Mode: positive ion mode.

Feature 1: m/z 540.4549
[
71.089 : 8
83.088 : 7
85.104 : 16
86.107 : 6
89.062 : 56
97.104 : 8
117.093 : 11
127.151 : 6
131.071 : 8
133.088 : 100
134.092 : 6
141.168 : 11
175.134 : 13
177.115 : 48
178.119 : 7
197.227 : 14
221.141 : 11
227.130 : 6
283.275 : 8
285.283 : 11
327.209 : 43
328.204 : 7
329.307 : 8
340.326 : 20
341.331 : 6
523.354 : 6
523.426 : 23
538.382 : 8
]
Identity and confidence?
Precursor loses NH3 to 523.426. Small ions: 83.088 C6H11+. Retention 473 s.

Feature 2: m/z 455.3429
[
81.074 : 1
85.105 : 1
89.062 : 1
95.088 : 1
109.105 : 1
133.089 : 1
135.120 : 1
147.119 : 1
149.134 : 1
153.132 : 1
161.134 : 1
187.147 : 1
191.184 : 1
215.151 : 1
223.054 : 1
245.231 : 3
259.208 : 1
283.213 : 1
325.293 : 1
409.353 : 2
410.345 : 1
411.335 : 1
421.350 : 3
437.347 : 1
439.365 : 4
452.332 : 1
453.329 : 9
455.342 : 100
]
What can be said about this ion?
Small ions: 149.134 C11H17+, 89.062 C4H9O2+. Retention 477 s.

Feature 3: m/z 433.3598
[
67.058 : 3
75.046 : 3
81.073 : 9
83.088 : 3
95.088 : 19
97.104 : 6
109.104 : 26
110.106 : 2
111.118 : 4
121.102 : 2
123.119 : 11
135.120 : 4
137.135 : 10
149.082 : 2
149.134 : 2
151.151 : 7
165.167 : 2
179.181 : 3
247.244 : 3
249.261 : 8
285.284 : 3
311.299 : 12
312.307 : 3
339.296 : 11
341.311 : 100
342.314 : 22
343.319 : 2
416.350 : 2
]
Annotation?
Candidate ion formulas, none certain: C30H45N2+ (score 0.42, explains 42%). Retention 478 s.

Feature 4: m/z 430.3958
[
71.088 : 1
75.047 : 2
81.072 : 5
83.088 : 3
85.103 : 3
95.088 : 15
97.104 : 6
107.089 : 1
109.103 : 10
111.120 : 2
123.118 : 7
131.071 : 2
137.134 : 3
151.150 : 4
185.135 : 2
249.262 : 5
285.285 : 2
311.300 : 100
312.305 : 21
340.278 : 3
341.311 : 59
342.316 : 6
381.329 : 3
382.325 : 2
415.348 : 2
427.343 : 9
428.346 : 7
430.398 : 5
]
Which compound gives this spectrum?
Small ions: 123.118 C9H15+, 109.103 C8H13+, 81.072 C6H9+. Retention 483 s.

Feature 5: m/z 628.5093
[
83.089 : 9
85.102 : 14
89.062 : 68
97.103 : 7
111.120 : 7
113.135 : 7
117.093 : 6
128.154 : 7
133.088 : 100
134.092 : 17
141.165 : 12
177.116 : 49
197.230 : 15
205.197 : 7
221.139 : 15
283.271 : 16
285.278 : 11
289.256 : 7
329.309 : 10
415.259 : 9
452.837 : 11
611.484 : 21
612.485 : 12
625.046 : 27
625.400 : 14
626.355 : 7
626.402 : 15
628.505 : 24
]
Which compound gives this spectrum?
Precursor loses NH3 to 611.484. Small ions: 141.165 C10H21+, 117.093 C6H13O2+, 113.135 C8H17+, 85.102 C6H13+. Retention 484 s.

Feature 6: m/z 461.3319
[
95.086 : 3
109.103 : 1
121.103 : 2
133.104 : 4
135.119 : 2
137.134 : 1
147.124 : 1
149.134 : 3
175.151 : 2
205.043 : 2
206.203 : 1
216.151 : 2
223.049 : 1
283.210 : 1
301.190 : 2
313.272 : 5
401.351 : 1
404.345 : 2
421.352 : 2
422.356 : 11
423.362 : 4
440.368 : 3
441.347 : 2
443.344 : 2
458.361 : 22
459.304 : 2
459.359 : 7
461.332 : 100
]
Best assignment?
Small ions: 149.134 C11H17+, 147.124 C5H15N4O+, 137.134 C10H17+, 135.119 C10H15+, 121.103 C9H13+, 109.103 C8H13+, 95.086 C7H11+. Retention 486 s.

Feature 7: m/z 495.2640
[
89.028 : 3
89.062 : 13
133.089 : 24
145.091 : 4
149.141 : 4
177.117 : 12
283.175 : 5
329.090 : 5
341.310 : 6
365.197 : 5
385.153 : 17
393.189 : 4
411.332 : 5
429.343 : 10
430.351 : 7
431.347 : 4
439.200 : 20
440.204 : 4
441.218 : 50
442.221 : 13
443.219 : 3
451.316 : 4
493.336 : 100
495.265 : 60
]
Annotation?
Best ion formula, uncertain: C30H40O4P+. This scan alone may not settle the call. Retention 486 s.

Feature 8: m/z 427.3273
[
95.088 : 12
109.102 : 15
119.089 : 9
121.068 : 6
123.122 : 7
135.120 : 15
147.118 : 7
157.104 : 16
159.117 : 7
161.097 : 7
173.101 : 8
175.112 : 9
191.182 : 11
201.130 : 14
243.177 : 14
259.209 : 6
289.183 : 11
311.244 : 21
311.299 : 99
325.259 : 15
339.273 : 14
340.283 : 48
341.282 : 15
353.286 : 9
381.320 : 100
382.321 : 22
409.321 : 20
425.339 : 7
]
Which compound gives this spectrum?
Precursor loses H2O to 409.321, CH2O2 to 381.320. Small ions: 109.102 C8H13+. Retention 487 s.

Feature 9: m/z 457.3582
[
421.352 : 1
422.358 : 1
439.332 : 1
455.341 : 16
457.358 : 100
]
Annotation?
Best ion formula, uncertain: C30H47O3+. The selected precursor is its M+2 isotope peak. Retention 489 s.

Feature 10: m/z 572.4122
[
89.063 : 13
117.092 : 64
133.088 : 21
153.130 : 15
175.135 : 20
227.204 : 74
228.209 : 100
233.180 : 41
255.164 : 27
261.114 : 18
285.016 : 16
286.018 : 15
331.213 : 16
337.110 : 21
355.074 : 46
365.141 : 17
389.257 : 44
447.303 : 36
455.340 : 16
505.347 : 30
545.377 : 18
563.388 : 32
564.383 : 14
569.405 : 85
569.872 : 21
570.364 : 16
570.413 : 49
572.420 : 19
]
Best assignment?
Best ion formula, uncertain: C31H58NO8+. This spectrum alone may not be enough to confirm it. Retention 490 s.

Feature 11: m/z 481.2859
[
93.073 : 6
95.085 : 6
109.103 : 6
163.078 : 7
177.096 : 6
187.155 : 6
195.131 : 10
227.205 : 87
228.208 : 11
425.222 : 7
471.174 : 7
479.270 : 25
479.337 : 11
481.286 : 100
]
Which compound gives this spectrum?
Best ion formula, uncertain: C32H37N2O2+. This scan alone may not settle the call. Retention 497 s.

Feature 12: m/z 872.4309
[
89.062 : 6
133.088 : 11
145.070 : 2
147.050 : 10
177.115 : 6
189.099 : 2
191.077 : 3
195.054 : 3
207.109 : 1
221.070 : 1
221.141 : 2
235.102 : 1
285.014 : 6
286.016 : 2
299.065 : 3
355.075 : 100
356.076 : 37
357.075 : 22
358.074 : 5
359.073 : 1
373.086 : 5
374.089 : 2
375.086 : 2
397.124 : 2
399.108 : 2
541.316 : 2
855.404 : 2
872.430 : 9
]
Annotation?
Reads as siloxane background ion. This scan alone may not settle the call. Retention 499 s.

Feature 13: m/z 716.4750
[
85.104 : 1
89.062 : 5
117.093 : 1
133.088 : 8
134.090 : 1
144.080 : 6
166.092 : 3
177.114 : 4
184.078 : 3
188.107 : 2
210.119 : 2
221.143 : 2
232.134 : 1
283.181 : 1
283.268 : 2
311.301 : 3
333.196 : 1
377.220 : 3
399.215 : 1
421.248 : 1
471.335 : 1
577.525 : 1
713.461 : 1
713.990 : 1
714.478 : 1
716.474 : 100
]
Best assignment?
Small ions: 117.093 C6H13O2+, 89.062 C4H9O2+. Often a marker: 89.062 (polyethylene glycol unit); isomers are possible. Retention 502 s.

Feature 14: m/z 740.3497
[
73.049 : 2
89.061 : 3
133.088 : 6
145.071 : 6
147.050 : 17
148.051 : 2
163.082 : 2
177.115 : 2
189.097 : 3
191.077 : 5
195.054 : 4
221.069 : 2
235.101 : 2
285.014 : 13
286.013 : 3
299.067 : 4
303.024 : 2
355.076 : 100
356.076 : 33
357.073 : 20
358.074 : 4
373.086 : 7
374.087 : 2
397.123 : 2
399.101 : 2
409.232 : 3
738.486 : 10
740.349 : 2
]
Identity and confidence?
Reads as siloxane background ion. This scan alone may not settle the call. Retention 504 s.

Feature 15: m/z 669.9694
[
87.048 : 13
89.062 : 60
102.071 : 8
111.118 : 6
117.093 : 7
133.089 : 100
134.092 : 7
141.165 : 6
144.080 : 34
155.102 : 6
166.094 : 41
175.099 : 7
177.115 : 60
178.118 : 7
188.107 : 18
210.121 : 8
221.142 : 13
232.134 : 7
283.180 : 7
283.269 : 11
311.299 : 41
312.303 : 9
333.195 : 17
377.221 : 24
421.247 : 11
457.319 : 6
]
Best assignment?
Small ions: 141.165 C10H21+, 117.093 C6H13O2+, 111.118 C8H15+. Retention 504 s.

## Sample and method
Species: Homo sapiens
MS platform: maXis
Preparation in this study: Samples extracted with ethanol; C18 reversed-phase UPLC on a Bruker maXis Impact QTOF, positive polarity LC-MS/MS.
Clinical group: healthy late preterm infant
Method: C18 RP-UPLC maXis Impact positive mode
Material: feces
Accession: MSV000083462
